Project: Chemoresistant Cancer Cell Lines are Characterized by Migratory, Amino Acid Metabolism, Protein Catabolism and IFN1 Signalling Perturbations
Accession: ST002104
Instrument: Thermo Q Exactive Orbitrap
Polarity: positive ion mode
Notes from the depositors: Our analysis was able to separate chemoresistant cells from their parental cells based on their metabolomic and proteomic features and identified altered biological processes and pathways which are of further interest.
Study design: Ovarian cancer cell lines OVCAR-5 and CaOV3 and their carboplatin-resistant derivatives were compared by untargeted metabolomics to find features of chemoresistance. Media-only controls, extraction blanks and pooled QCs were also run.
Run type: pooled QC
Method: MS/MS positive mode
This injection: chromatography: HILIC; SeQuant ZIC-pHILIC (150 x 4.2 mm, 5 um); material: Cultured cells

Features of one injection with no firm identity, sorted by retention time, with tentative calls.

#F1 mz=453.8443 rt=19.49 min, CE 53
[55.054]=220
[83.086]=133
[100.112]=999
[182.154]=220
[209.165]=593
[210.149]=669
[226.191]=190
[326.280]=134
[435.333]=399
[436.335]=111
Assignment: By mass alone: 100.112 C6H14N+, 83.086 C6H11+, 55.054 C4H7+. The spectrum may be mixed.

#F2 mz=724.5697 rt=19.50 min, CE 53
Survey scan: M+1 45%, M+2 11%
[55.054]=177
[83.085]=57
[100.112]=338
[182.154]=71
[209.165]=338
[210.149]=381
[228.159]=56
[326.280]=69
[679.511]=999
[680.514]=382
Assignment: By mass alone: 100.112 C6H14N+, 83.085 C6H11+, 55.054 C4H7+.

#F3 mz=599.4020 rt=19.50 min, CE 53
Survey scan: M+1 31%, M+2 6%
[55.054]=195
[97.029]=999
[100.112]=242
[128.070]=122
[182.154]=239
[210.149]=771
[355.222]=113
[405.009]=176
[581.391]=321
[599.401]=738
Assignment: Ranked ion formulas (unconfirmed): C30H55N4O8+ (80% of fragment height). Precursor loses H2O to 581.391. By mass alone: 128.070 C6H10NO2+, 100.112 C6H14N+, 97.029 C5H5O2+, 55.054 C4H7+.

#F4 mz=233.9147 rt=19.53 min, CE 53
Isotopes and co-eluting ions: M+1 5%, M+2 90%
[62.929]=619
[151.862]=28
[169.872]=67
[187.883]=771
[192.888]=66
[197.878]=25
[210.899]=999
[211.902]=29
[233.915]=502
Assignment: Reads as inorganic or metal-containing ion.

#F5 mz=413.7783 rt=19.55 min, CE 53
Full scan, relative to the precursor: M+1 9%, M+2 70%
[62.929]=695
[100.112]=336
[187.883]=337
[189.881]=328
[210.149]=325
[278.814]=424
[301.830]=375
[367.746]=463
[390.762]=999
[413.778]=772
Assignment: Reads as inorganic or metal-containing ion.

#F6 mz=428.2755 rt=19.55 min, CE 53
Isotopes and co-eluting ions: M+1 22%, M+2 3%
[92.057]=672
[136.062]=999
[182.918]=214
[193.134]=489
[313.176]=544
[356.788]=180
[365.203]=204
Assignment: The ion is C21H38N3O6+. Another ion of the same compound would help confirm this.

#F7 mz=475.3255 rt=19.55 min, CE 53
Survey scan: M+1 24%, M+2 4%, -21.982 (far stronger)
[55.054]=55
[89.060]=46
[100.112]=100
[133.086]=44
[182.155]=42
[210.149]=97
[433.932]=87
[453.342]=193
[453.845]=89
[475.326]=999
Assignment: By mass alone: 133.086 C6H13O3+, 100.112 C6H14N+, 89.060 C4H9O2+, 55.054 C4H7+. Possible markers: 133.086 (polyethylene glycol unit), 89.060 (polyethylene glycol unit).

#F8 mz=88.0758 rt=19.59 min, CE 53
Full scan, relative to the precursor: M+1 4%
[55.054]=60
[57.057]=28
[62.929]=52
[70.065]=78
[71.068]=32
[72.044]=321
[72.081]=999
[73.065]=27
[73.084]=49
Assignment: The ion is C4H10NO+.
